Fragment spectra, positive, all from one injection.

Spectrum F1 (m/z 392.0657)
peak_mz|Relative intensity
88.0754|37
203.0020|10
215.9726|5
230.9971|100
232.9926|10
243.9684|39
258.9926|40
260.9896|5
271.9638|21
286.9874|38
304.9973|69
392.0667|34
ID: Candidate ion formulas, none certain: C14H20NO8P2+, score 0.34. Low-mass fragments fit 88.0754 C4H10NO+. Elutes at 280 s.

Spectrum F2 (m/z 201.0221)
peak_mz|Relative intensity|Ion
79.0174|5|C5H3O+
99.0255|6|C5H7S+
127.0216|19|C6H7OS+
153.0185|12|C7H5O4+
183.0113|100|C8H7O3S+
201.0220|22|precursor
ID: Likely formula C8H8O4S ([M+H]+, ion C8H9O4S+). Elutes at 295 s.

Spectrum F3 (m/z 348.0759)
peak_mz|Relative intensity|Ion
88.0756|4|
123.0263|4|
138.0494|2|
171.0298|6|C8H11S2+
184.0016|3|
199.0247|47|C9H11OS2+
200.0277|5|
211.9962|33|
227.0199|27|C10H11O2S2+
230.9598|4|
245.9841|22|
261.0074|100|C10H13O2S3+
348.0752|13|precursor
ID: Tentative composition C14H22NO3S3+. Elutes at 303 s.

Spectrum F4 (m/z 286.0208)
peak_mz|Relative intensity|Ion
152.9826|5|C7H5S2+
178.0321|4|C9H8NOS+
195.9893|25|C8H6NOS2+
208.9979|7|
211.0122|30|
222.0048|64|C10H8NOS2+
240.0155|100|C10H10NO2S2+
250.0001|27|C11H8NO2S2+
268.0098|39|C11H10NO3S2+
286.0210|73|precursor
ID: Likely formula C11H11NO4S2 ([M+H]+, ion C11H12NO4S2+). This scan alone may not settle the call. Elutes at 308 s.
Possible structures for C11H11NO4S2 [M+H]+ (probability): 0.09 O=C(O)CC(C(=O)O)c1ccc2c(c1)NC(S)S2; 0.03 2-(2-sulfanyl-3H-1,3-benzothiazol-2-yl)butanedioic acid, O=C(O)CC(C(=O)O)C1(S)Nc2ccccc2S1; 0.88 other

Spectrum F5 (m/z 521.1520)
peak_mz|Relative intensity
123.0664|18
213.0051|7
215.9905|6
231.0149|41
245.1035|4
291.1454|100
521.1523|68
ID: Candidate ion formulas, none certain: C21H29O15+, score 0.23. Elutes at 311 s.

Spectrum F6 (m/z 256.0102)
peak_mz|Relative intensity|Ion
149.0298|3|
164.0171|3|
166.9862|7|
177.0249|11|
196.9962|9|
210.0044|100|C9H8NOS2+
256.0099|78|precursor
ID: Likely formula C10H9NO3S2 ([M+H]+, ion C10H10NO3S2+). This scan alone may not settle the call. Elutes at 323 s.
Possible structures for C10H9NO3S2 [M+H]+ (probability): 0.41 2-[(6-methoxy-1,3-benzothiazol-2-yl)sulfanyl]acetic acid, COc1ccc2nc(SCC(=O)O)sc2c1; 0.09 2-[(5-methoxy-1,3-benzothiazol-2-yl)sulfanyl]acetic acid, COc1ccc2sc(SCC(=O)O)nc2c1; 0.50 other

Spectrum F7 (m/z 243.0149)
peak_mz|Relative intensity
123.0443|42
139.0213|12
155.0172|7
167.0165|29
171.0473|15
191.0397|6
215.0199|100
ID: Candidate ion formulas, none certain: C10H11O3S2+, score 0.69. The first would be C10H10O3S2 as [M+H]+. If C10H11O3S2+: fragment formulas: 215.0199 C9H11O2S2+, 171.0473 C8H11O2S+, 167.0165 C8H7O2S+, 155.0172 C7H7O2S+, 139.0213 C7H7OS+, 123.0443 C7H7O2+. Mass differences fit CO to 215.0199. Elutes at 324 s.

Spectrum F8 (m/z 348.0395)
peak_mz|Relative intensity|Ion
84.0440|3|C4H6NO+
90.0368|2|C3H8NS+
102.0548|28|C4H8NO2+
123.0441|2|C7H7O2+
139.0212|5|C7H7OS+
151.0225|1|
155.0156|1|
167.0160|7|C8H7O2S+
181.0317|17|C9H9O2S+
185.0080|1|
195.0349|14|
197.0508|2|
198.9888|3|C8H7O2S2+
201.0036|5|C8H9O2S2+
213.0029|2|C9H9O2S2+
215.0195|31|C9H11O2S2+
229.0227|10|
231.9686|4|
244.0465|19|
246.9917|6|C9H11O2S3+
254.0289|2|C11H12NO2S2+
348.0392|100|precursor
ID: Tentative composition C13H18NO4S3+. Elutes at 335 s.

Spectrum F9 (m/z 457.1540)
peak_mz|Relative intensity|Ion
181.0866|27|C10H13O3+
208.0553|6|
232.0978|5|
261.0816|10|
271.0656|81|
289.0769|3|
335.1514|14|
363.1464|3|
381.1579|3|
385.1342|2|
395.1184|4|C20H19N4O3S+
399.1130|12|C19H19N4O4S+
413.1288|10|C20H21N4O4S+
427.1083|3|
429.1603|17|C21H25N4O4S+
441.1230|3|
457.1541|100|precursor
ID: Likely formula C22H24N4O5S ([M+H]+, ion C22H25N4O5S+). Elutes at 348 s.

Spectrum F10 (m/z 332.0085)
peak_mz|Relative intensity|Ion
123.0439|4|C7H7O2+
167.0170|7|C8H7O2S+
210.0046|5|C9H5KN3O+
215.0206|21|C9H8KN2O2+
224.0204|7|C10H7KN3O+
235.0122|10|C8H8KN2O4+
243.0155|9|C10H8KN2O3+
252.9689|60|
267.0151|28|C12H8KN2O3+
270.9792|41|
286.0032|100|C11H9KN3O2S+
295.9883|8|C12H7KN3O2S+
332.0089|88|precursor
ID: Tentative composition C12H11KN3O4S+. Another ion of the same compound would help confirm this. Elutes at 363 s.

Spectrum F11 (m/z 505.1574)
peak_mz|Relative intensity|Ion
123.0665|17|
139.0215|6|C7H7OS+
167.0164|21|C8H7O2S+
171.0477|14|C8H11O2S+
181.0862|6|C10H13O3+
187.0247|5|
215.0199|26|
230.1165|6|C14H16NO2+
245.1041|4|
258.1115|3|
261.0993|7|
275.1147|6|
291.1458|100|
292.1489|14|
317.0531|3|
503.1414|6|
505.1572|66|precursor
ID: Tentative composition C23H29N4O5S2+. Elutes at 364 s.

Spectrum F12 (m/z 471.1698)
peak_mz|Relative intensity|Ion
181.0862|34|C10H13O3+
208.0546|6|C9H10N3OS+
232.0968|5|C13H14NO3+
256.0421|3|
271.0651|100|
439.1430|3|
471.1685|51|precursor
ID: Tentative composition C23H27N4O5S+. Elutes at 380 s.

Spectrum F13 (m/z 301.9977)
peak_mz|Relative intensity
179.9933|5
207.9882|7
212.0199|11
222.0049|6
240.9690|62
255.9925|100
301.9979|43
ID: Likely metal adduct ion. Elutes at 383 s.

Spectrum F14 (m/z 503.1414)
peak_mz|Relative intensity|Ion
123.0661|3|
181.0863|29|C10H13O3+
200.0704|2|
215.0201|4|
232.0972|5|C13H14NO3+
254.0415|5|C10H12N3OS2+
291.1456|31|
302.0291|9|
307.0692|7|
317.0532|58|
367.1233|3|
381.1401|11|
395.1739|3|
398.1039|2|
413.1281|6|
427.1449|15|
441.1079|3|C21H21N4O3S2+
445.1004|7|C20H21N4O4S2+
459.1170|6|C21H23N4O4S2+
475.1471|17|C22H27N4O4S2+
485.1315|4|C23H25N4O4S2+
503.1418|100|precursor
ID: Likely formula C23H26N4O5S2 ([M+H]+, ion C23H27N4O5S2+). Elutes at 384 s.

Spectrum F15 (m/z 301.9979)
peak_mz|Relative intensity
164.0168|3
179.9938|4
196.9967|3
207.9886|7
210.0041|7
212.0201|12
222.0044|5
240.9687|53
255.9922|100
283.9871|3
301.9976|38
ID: Likely metal adduct ion. Elutes at 415 s.

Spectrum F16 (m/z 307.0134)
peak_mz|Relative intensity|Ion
123.0261|5|C7H7S+
171.0306|8|C8H11S2+
199.0256|31|
227.0192|13|C10H11O2S2+
261.0077|100|C10H13O2S3+
ID: [M+H]+ of C11H14O4S3; best candidate, uncertain: CSc1c(O)c(SC)c(SC)c(O)c1CC(=O)O. Elutes at 418 s.
Possible structures for C11H14O4S3 [M+H]+ (probability): 0.55 CSc1c(O)c(SC)c(SC)c(O)c1CC(=O)O; 0.45 other

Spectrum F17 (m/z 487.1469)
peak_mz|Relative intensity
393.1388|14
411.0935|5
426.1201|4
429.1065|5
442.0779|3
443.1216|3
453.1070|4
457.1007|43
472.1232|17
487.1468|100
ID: Candidate ion formulas, none certain: C21H27O13+, score 0.29. Elutes at 426 s.

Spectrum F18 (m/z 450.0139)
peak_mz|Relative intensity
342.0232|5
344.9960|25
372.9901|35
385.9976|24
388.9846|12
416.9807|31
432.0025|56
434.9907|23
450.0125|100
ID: Candidate ion formulas, none certain: C14H12NO16+, score 0.76. If C14H12NO16+: fragment formulas: 432.0025 C14H10NO15+, 385.9976 C13H8NO13+, 372.9901 C9H9O16+. Mass differences fit H2O to 432.0025, CH2O2 + H2O to 385.9976. Elutes at 427 s.

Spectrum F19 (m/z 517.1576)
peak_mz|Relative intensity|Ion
181.0863|46|C10H13O3+
182.0899|5|
201.0787|2|
232.0975|9|
254.0422|11|
302.0298|17|C15H12NO2S2+
317.0533|94|
318.0560|17|
457.0998|2|
472.1238|3|
485.1319|6|C23H25N4O4S2+
487.1119|3|
517.1578|100|precursor
ID: Likely formula C24H28N4O5S2 ([M+H]+, ion C24H29N4O5S2+). Elutes at 430 s.

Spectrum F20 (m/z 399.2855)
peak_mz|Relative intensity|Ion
81.0694|8|C6H9+
90.0549|24|C3H8NO2+
95.0862|12|C7H11+
121.1009|7|C9H13+
135.1167|4|C10H15+
264.2343|14|C17H30NO+
353.2804|26|C20H37N2O3+
399.2851|100|precursor
ID: Likely formula C21H38N2O5 ([M+H]+, ion C21H39N2O5+). Likely class: Carboxylic acids and derivatives. Elutes at 440 s.

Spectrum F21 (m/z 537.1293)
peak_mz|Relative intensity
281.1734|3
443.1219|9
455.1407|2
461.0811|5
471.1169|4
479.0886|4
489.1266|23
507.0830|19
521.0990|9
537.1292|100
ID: Candidate ion formulas, none certain: C22H25N4O10S+, score 0.09. Mass differences fit CH4S to 489.1266. Elutes at 443 s.

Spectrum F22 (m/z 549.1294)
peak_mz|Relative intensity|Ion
134.0270|2|C4H8NO2S+
181.0864|30|C10H13O3+
199.0252|5|
211.9968|2|
227.0204|5|
232.0975|5|
245.9843|2|
261.0078|9|
291.1459|22|
300.0306|6|
332.9943|2|
363.0411|32|
364.0435|6|
365.0369|3|
427.1434|6|
441.1598|9|
442.1627|2|
459.1162|13|
474.1393|37|
521.1349|10|C23H29N4O4S3+
531.1196|5|C24H27N4O4S3+
549.1296|100|precursor
ID: Tentative composition C24H29N4O5S3+. Elutes at 447 s.

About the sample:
Species: Burkholderia cenocepacia
MS platform: impact II
Extract: C18 solid-phase extraction
Dose: 30 uM
Time: 24 h
Medium: SCFM2
Strain: J2315
Title: Burkholderia trimethoprim SCFM2vsLB
MassIVE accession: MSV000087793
